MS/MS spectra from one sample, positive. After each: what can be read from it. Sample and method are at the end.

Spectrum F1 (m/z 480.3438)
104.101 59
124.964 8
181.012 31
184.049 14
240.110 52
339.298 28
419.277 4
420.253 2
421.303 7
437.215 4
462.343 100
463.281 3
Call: Tentative composition C24H51NO6P+. This scan alone may not settle the call. tR 8.0 min.

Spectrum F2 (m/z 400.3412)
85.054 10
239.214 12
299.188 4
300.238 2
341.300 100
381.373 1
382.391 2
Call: Tentative composition C23H46NO4+. This scan alone may not settle the call. Some main peaks are unassigned, so the spectrum may be mixed. tR 7.2 min.

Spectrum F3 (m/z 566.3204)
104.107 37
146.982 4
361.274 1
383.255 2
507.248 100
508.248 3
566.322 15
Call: Likely the lipid LPC 20:4 (C28H50NO7P, [M+Na]+). (p = 0.89). tR 6.6 min.
Assigned peaks: 566.322: C28H50NNaO7P+ precursor; 507.248: C25H41NaO7P+; 146.982: C2H5NaO4P+; 104.107: C5H14NO+

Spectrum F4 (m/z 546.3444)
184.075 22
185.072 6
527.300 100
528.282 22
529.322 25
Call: Tentative composition C28H51NO7P+. What was isolated is the M+2 isotope of that ion. tR 6.7 min.

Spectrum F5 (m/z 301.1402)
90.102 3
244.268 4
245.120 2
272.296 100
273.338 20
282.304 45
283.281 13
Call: Composition C16H22NaO4+; not identified further. Another ion of the same compound would help confirm this. Some main peaks are unassigned, so the spectrum may be mixed. tR 8.2 min.

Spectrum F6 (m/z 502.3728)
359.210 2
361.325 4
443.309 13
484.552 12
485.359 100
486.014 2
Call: Tentative composition C27H52NO7+. This scan alone may not settle the call. Some main peaks are unassigned, so the spectrum may be mixed. tR 6.7 min.

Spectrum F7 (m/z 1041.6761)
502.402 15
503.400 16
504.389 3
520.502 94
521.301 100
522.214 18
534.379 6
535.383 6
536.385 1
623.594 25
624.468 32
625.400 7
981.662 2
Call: Tentative composition C52H101N2O14P2+. What was isolated is the M+2 isotope of that ion. tR 6.8 min.

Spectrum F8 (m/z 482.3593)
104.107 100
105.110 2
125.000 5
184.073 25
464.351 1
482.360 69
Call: Likely the lipid LPC O-16:0 (C24H52NO6P, [M+H]+). (p = 0.84). tR 8.1 min.
Assigned peaks: 482.360: C24H53NO6P+ precursor; 184.073: C5H15NO4P+; 125.000: C2H6O4P+; 104.107: C5H14NO+

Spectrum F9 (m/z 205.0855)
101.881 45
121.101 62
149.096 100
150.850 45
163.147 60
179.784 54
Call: Tentative composition C12H13O3+. tR 7.1 min.

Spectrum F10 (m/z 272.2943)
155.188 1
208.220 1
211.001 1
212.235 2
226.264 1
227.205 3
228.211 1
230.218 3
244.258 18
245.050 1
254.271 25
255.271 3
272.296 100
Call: Tentative composition C17H38NO+. This scan alone may not settle the call. tR 8.0 min.

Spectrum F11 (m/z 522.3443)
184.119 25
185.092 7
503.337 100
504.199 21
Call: Tentatively the lipid LPC 18:2 (C26H50NO7P, [M+H]+). What was isolated is the M+2 isotope of that ion. (p = 0.53). tR 6.7 min.

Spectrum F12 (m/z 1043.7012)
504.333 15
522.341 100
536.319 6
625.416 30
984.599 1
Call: Tentative composition C52H105N2O14P2+. This scan alone may not settle the call. Some main peaks are unassigned, so the spectrum may be mixed. tR 7.7 min.

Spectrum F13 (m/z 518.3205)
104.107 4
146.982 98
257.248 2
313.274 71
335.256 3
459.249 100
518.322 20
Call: Tentatively the lipid LPC 16:0 (C24H50NO7P, [M+Na]+). (p = 0.64). tR 7.2 min.
Assigned peaks: 518.322: C24H50NNaO7P+ precursor; 459.249: C21H41NaO7P+; 313.274: C19H37O3+; 146.982: C2H5NaO4P+; 104.107: C5H14NO+

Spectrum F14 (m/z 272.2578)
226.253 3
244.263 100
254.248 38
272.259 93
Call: Likely formula C16H33NO2 ([M+H]+, ion C16H34NO2+). (p = 0.84). tR 7.3 min.
Assigned peaks: 272.259: C16H34NO2+ precursor; 254.248: C16H32NO+; 244.263: C15H34NO+

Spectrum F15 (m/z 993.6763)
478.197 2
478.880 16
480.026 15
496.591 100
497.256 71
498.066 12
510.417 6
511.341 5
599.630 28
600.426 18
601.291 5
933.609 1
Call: Tentative composition C48H101N2O14P2+. What was isolated is the M+2 isotope of that ion. tR 7.4 min.

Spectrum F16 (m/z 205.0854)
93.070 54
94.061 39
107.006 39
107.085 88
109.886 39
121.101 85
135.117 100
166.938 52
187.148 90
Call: Tentative composition C12H13O3+. The call may need more than this one scan. tR 7.7 min.

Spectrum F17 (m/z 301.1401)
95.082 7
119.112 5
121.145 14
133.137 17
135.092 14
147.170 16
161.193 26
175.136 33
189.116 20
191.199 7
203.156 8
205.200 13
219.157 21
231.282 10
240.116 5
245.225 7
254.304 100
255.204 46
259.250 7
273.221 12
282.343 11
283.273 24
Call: Composition C16H22NaO4+; not identified further. This scan alone may not settle the call. Some main peaks are unassigned, so the spectrum may be mixed. tR 7.3 min.

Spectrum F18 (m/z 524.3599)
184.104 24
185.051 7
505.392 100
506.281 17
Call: Tentative composition C26H53NO7P+. What was isolated is the M+2 isotope of that ion. tR 7.7 min.

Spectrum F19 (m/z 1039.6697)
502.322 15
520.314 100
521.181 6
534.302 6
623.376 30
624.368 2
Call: Tentative composition C52H101N2O14P2+. This scan alone may not settle the call. Some main peaks are unassigned, so the spectrum may be mixed. tR 6.8 min.

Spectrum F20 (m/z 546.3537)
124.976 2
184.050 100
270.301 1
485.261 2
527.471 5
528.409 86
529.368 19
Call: Tentative composition C28H53NO7P+. This scan alone may not settle the call. Some main peaks are unassigned, so the spectrum may be mixed. tR 7.0 min.

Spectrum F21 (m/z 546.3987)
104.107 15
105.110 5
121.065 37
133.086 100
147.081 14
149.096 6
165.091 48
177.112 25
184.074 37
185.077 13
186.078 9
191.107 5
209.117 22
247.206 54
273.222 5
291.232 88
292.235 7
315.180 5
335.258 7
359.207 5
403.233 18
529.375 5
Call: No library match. Formula candidates: C29H56NO8+, score 0.85. Assuming C29H56NO8+: main product ions: 529.375 C29H53O8+, 403.233 C20H35O8+, 359.207 C18H31O7+, 315.180 C16H27O6+, 291.232 C19H31O2+, 273.222 C19H29O+, 247.206 C17H27O+, 209.117 C12H17O3+, 191.107 C12H15O2+, 165.091 C10H13O2+, 149.096 C10H13O+, 147.081 C10H11O+, 121.065 C8H9O+. tR 6.5 min.

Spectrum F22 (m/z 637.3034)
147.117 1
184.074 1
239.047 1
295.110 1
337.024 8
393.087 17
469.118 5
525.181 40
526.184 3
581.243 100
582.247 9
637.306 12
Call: Tentative composition C33H51O8P2+. (p = 0.58). tR 7.8 min.
Candidates for C33H50O8P2 [M+H]+, with the chance of each: CC(C)(C)c1ccc(OP2(=O)OCC3(CO2)COP(=O)(Oc2ccc(C(C)(C)C)cc2C(C)(C)C)OC3)c(C(C)(C)C)c1: 0.47; none of these: 0.53
Assigned peaks: 637.306: C33H51O8P2+ precursor; 581.243: C29H43O8P2+; 525.181: C25H35O8P2+; 469.118: C21H27O8P2+; 393.087: C15H23O8P2+; 337.024: C11H15O8P2+

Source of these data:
Source: Homo sapiens
Preparation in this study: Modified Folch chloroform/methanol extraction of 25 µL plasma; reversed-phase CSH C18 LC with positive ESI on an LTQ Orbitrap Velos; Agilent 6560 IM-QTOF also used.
This injection: material: plasma; extract: modified Folch chloroform/methanol; method: LC-MS positive mode, Orbitrap Velos, CSH column
Project: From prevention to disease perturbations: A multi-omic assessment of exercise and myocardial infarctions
